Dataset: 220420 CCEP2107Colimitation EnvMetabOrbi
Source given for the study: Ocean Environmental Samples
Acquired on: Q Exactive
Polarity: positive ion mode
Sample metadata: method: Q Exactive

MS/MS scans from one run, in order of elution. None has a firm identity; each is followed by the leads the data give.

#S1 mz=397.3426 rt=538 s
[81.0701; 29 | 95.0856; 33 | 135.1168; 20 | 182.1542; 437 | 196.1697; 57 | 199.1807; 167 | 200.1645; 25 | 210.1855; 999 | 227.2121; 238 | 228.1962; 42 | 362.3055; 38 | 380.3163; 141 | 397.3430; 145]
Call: Ion formula probably C23H45N2O3+. Estimated probability 0.88.
Annotated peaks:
- 182.1542 C11H20NO+
- 196.1697 C12H22NO+
- 199.1807 C11H23N2O+
- 210.1855 C13H24NO+
- 227.2121 C13H27N2O+
- 228.1962 C13H26NO2+
- 380.3163 C23H42NO3+
- 397.3430 C23H45N2O3+ precursor

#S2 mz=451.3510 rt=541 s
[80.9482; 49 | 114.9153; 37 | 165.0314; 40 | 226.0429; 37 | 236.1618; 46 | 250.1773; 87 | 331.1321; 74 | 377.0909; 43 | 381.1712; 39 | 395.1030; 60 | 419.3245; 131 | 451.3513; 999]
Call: Ion formula probably C24H48N2NaO4+.

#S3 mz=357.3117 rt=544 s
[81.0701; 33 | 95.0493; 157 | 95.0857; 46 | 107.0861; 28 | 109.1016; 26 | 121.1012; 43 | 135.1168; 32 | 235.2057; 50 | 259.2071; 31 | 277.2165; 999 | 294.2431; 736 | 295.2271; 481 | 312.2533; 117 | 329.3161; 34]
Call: Ion formula probably C20H41N2O3+. The call may need more than this one scan. Much of the strong signal is not assigned to this ion.
